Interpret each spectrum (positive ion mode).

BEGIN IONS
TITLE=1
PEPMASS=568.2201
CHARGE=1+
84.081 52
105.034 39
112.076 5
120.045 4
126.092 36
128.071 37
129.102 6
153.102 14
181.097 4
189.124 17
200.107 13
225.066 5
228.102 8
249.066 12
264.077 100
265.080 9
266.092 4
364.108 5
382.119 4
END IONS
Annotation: Low-mass fragments fit 153.102 C8H13N2O+, 129.102 C6H13N2O+, 128.071 C6H10NO2+, 126.092 C7H12NO+, 84.081 C5H10N+. Often a marker: 84.081 (lysine or pipecolate immonium); isomers are possible. Retention time: 33.8 min.

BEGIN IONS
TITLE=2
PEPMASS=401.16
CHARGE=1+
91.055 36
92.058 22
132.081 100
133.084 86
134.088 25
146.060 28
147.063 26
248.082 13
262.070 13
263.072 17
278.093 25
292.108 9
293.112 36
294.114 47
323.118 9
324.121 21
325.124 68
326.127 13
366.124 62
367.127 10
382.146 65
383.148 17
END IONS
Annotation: Low-mass fragments fit 132.081 C9H10N+, 91.055 C7H7+. Often a marker: 91.055 (benzyl or tropylium); isomers are possible. Retention time: 33.9 min.

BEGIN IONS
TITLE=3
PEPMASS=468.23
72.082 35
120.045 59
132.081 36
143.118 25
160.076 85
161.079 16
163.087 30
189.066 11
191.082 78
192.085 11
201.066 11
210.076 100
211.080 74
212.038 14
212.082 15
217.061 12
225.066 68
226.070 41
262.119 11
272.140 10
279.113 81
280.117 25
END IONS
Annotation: Low-mass fragments fit 143.118 C7H15N2O+, 132.081 C9H10N+. Retention time: 33.9 min.

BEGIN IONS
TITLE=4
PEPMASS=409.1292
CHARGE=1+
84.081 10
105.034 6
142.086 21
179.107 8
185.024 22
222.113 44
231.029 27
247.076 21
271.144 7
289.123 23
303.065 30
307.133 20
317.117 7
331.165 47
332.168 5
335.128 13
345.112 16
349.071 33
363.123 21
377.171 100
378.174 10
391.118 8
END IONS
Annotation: Likely metal adduct ion. Confidence 0.58. Retention time: 33.9 min.

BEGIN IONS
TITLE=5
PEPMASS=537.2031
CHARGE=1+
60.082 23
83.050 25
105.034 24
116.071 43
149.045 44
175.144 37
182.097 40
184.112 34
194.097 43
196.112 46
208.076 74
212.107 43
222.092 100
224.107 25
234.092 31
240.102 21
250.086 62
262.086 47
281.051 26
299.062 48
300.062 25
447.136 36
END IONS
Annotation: Low-mass fragments fit 149.045 C5H9O5+, 116.071 C5H10NO2+. Retention time: 33.8 min.

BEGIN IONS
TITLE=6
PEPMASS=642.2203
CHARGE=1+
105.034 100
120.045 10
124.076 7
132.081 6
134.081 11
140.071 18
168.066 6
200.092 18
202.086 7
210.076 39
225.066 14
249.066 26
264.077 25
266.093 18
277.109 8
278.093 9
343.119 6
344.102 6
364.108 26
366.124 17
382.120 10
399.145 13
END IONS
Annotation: Low-mass fragments fit 168.066 C8H10NO3+, 140.071 C7H10NO2+, 134.081 C5H12NO3+, 132.081 C9H10N+, 124.076 C7H10NO+. Retention time: 33.9 min.

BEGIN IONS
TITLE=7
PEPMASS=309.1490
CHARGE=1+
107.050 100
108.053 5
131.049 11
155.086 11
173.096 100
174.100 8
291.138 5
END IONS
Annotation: Low-mass fragments fit 155.086 C12H11+, 107.050 C7H7O+. Retention time: 33.8 min.

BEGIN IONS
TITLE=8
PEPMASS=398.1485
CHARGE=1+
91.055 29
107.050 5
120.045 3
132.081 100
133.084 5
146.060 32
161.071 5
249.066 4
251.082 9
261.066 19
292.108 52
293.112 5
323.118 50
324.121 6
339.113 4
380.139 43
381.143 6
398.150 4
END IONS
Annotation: Low-mass fragments fit 132.081 C9H10N+, 91.055 C7H7+. Often a marker: 91.055 (benzyl or tropylium); isomers are possible. Retention time: 33.9 min.

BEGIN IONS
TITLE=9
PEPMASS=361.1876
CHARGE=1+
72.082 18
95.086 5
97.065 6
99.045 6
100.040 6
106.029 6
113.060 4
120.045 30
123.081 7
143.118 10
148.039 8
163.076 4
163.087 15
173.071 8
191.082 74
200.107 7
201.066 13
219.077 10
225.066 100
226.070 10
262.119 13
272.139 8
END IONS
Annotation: Low-mass fragments fit 143.118 C7H15N2O+, 123.081 C8H11O+, 100.040 C4H6NO2+, 99.045 C5H7O2+, 97.065 C6H9O+, 95.086 C7H11+. Retention time: 33.9 min.

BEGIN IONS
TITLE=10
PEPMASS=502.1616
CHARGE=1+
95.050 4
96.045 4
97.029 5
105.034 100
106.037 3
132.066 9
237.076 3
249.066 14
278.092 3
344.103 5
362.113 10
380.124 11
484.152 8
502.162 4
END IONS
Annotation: Low-mass fragments fit 132.066 C5H10NO3+. Retention time: 33.9 min.

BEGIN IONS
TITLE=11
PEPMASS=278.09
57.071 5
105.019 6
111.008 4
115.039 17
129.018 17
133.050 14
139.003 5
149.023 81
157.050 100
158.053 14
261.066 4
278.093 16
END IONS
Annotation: Low-mass fragments fit 157.050 C7H9O4+, 133.050 C5H9O4+, 129.018 C5H5O4+, 115.039 C5H7O3+, 105.019 C3H5O4+. Retention time: 33.9 min.

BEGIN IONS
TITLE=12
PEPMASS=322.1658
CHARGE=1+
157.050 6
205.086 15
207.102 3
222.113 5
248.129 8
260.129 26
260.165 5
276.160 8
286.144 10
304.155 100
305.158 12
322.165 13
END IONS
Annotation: Low-mass fragments fit 157.050 C7H9O4+. Retention time: 33.9 min.

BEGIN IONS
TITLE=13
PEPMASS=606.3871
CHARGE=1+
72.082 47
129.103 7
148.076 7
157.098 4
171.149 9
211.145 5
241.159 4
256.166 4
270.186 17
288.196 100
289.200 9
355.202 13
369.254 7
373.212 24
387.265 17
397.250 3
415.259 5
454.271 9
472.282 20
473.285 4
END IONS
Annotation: Low-mass fragments fit 171.149 C9H19N2O+, 129.103 C6H13N2O+. Retention time: 34.0 min.

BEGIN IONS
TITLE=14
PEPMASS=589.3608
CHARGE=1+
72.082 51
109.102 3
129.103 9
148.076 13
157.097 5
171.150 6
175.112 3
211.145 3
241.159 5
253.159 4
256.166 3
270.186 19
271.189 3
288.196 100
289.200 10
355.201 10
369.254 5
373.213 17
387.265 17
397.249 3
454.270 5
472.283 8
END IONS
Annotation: Low-mass fragments fit 171.150 C9H19N2O+, 129.103 C6H13N2O+. Retention time: 33.9 min.

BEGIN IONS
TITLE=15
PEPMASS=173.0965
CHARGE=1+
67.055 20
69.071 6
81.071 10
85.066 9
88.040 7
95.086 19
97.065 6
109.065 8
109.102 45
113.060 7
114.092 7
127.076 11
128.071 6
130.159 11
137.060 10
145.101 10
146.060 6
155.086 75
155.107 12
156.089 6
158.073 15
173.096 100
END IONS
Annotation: Low-mass fragments fit 155.086 C12H11+, 145.101 C11H13+, 109.102 C8H13+, 95.086 C7H11+. Retention time: 33.9 min.

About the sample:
Sample origin: Aspergillus terreus
Acquired on: Q Exactive
Dataset: FAC-MS A terreus
